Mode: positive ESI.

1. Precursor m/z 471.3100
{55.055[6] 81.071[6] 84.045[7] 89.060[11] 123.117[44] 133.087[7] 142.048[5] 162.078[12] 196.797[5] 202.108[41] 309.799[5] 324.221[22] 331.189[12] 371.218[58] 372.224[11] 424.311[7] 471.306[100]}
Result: Best ion formula, uncertain: C24H43N2O7+. Estimated probability 0.78. Observed at 3.5 min.
Annotated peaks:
471.306: C24H43N2O7+ precursor
331.189: C15H27N2O6+
202.108: C9H16NO4+
123.117: C9H15+
84.045: C4H6NO+
81.071: C6H9+
55.055: C4H7+

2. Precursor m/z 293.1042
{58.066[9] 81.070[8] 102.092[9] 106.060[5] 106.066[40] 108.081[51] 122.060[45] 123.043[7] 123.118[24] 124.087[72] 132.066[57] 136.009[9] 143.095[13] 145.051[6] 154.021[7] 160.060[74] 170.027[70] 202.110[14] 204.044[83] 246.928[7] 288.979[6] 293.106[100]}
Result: Best ion formula, uncertain: C13H17N4O2S+. Estimated probability 0.70. Observed at 2.8 min.
Annotated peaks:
293.106: C13H17N4O2S+ precursor
170.027: C7H8NO2S+
145.051: C7H5N4+
124.087: C6H10N3+
123.118: C9H15+
122.060: C7H8NO+
108.081: C7H10N+
106.066: C7H8N+
102.092: C5H12NO+
81.070: C6H9+
58.066: C3H8N+
Ranked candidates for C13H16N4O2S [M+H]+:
0.28 CNc1ccc(S(=O)(=O)Nc2nc(C)cc(C)n2)cc1
0.03 Cc1cc(C)nc(NS(=O)(=O)c2ccc(N)c(C)c2)n1
0.69 not listed

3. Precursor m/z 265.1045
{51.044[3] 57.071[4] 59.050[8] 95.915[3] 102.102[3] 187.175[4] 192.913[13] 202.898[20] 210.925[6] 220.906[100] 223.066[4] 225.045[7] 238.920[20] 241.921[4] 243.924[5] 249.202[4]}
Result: Likely inorganic or metal-containing ion. Estimated probability 0.80. Observed at 4.0 min.

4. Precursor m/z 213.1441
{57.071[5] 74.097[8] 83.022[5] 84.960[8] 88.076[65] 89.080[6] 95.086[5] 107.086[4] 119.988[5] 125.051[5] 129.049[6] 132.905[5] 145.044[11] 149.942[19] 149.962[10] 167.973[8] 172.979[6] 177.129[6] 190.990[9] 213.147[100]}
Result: Best ion formula, uncertain: C10H22NaO3+. Another ion of the same compound would help confirm this. Observed at 3.4 min.

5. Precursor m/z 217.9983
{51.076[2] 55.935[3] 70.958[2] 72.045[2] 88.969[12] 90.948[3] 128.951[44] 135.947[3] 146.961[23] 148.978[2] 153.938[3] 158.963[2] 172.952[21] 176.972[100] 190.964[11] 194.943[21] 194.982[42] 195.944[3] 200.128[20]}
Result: Likely inorganic or metal-containing ion. Estimated probability 0.80. Observed at 3.6 min.

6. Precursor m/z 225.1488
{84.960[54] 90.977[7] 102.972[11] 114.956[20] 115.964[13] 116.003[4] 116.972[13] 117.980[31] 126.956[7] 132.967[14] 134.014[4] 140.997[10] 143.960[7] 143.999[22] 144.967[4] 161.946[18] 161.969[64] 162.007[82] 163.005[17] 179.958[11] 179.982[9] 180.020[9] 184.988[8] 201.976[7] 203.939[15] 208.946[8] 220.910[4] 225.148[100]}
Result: Best ion formula, uncertain: C13H21O3+. A better scan would help confirm this. Much of the strong signal is not assigned to this ion. Observed at 4.1 min.

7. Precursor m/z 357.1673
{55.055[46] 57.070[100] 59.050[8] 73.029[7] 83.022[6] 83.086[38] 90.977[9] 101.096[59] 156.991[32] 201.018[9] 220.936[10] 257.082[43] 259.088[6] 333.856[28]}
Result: C14H30O8P+; most likely C14H29O8P as [M+H]+. No structure assigned. Estimated probability 0.86. Observed at 4.1 min.
Annotated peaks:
101.096: C6H13O+
83.086: C6H11+
73.029: C3H5O2+
59.050: C3H7O+
57.070: C4H9+
55.055: C4H7+
Ranked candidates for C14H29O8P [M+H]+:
0.15 CCCCOCCOP(=O)(OCCOCCCC)OCC(=O)O (in silico)
0.85 not listed

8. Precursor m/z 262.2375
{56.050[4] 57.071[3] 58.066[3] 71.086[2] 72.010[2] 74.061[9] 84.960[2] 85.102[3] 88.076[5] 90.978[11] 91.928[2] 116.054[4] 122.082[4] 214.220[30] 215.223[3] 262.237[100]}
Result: Composition C14H32NO3+; not identified further. Observed at 3.5 min.

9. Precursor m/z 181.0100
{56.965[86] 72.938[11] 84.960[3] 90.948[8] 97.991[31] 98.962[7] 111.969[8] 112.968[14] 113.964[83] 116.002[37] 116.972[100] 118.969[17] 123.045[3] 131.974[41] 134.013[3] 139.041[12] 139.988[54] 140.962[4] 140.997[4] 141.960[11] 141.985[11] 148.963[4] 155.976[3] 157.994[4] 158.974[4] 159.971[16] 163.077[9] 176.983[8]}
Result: Likely inorganic or metal-containing ion. Estimated probability 0.80. Observed at 4.3 min.

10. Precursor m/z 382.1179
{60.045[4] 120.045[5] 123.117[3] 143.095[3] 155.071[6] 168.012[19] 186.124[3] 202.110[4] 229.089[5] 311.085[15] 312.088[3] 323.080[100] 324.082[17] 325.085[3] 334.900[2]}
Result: C15H20N5O5S+; most likely C15H19N5O5S as [M+H]+. No structure assigned. Estimated probability 0.88. Observed at 2.9 min.
Annotated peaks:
323.080: C13H15N4O4S+ (C2H5NO lost)
229.089: C11H17O3S+
168.012: C7H6NO2S+
155.071: C8H11O3+
120.045: C7H6NO+
Ranked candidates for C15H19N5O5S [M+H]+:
0.15 COc1cc(NS(=O)(=O)c2ccc(NCNC(C)=O)cc2)nc(OC)n1 (in silico)
0.85 not listed

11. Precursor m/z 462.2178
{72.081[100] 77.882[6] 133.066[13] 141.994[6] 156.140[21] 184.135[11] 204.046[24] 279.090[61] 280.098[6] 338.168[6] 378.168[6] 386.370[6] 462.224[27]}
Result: Best ion formula, uncertain: C22H32N5O4S+. Estimated probability 0.69. Observed at 3.5 min.
Annotated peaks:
338.168: C20H24N3S+
279.090: C12H15N4O2S+
156.140: C9H18NO+
133.066: C9H9O+
72.081: C4H10N+

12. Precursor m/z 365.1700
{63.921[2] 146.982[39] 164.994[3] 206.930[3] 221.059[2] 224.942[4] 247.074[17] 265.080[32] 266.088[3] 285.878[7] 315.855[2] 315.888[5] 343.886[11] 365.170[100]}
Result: C14H31NaO7P+; most likely C14H31O7P as [M+Na]+. No structure assigned. A better scan would help confirm this. Estimated probability 0.78. Observed at 4.0 min.
Annotated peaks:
365.170: C14H31NaO7P+ precursor
265.080: C8H19NaO6P+
146.982: C2H5NaO4P+
Ranked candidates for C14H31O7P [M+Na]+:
0.33 bis(2-butoxyethyl) 2-hydroxyethyl phosphate, CCCCOCCOP(=O)(OCCO)OCCOCCCC
0.67 not listed

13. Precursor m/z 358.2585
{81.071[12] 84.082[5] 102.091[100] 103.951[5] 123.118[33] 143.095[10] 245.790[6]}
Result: Best ion formula, uncertain: C19H36NO5+. Estimated probability 0.61. Observed at 2.9 min.
Annotated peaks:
123.118: C9H15+
102.091: C5H12NO+
84.082: C5H10N+
81.071: C6H9+
Ranked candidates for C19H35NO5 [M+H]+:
0.12 CCCCOC(=O)CCC(=O)OC1CC(C)(C)N(CCO)C(C)(C)C1 (in silico)
0.88 not listed

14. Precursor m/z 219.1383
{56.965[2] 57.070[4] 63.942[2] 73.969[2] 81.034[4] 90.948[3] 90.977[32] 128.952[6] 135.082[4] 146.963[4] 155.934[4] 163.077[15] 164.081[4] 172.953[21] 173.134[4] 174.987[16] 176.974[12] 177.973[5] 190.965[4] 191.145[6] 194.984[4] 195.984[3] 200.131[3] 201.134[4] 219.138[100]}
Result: Best ion formula, uncertain: C14H19O2+. This spectrum alone may not be enough to confirm it. Observed at 4.3 min.

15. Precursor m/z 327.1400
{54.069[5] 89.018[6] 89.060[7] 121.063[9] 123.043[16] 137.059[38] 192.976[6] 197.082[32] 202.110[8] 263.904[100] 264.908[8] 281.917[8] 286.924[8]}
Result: Best ion formula, uncertain: C14H24NaO7+. This spectrum alone may not be enough to confirm it. Much of the strong signal is not assigned to this ion. Observed at 3.5 min.

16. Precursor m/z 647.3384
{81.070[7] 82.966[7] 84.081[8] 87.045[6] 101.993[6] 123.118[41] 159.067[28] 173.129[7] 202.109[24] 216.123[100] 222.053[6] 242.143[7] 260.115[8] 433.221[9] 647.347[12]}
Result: Best ion formula, uncertain: C34H48N4NaO7+. Another ion of the same compound would help confirm this. Estimated probability 0.74. Observed at 3.1 min.
Annotated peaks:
647.347: C34H48N4NaO7+ precursor
159.067: C8H7N4+
123.118: C9H15+
87.045: C4H7O2+
84.081: C5H10N+
81.070: C6H9+

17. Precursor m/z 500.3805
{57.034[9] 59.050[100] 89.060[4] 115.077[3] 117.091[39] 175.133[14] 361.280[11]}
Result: [M+NH4]+ of C24H50O9, probably PPG (8), CC(O)COC(C)COC(C)COC(C)COC(C)COC(C)COC(C)COC(C)CO. Estimated probability 0.72. Observed at 4.0 min.
Annotated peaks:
175.133: C9H19O3+
117.091: C6H13O2+
59.050: C3H7O+
57.034: C3H5O+
Ranked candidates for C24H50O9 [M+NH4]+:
0.72 PPG (8), CC(O)COC(C)COC(C)COC(C)COC(C)COC(C)COC(C)COC(C)CO
0.06 CC(O)COC(C)COC(C)COC(C)COCC(C)OCC(C)OCC(C)OCC(C)O
0.22 not listed

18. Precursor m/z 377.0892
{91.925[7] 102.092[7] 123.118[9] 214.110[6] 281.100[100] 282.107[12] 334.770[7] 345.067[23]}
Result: C14H18N4NaO5S+; most likely C14H18N4O5S as [M+Na]+. No structure assigned. Another ion of the same compound would help confirm this. Estimated probability 0.90. Observed at 3.4 min.
Annotated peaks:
281.100: C13H14N4NaO2+ (CH4O3S lost)
123.118: C9H15+
102.092: C5H12NO+

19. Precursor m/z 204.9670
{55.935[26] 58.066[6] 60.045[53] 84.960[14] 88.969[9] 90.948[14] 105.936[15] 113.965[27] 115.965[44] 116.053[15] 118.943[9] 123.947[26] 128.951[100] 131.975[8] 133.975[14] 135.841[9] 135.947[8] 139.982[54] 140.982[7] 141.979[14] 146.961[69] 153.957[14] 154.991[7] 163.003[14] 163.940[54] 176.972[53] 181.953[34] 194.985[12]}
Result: Likely inorganic or metal-containing ion. Estimated probability 0.80. Observed at 3.9 min.

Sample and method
MS platform: Q Exactive
Method: C18 RP-UHPLC, positive mode, Q Exactive
Run type: blank
Dataset: ONR HumanStudy
Tags: Sleep
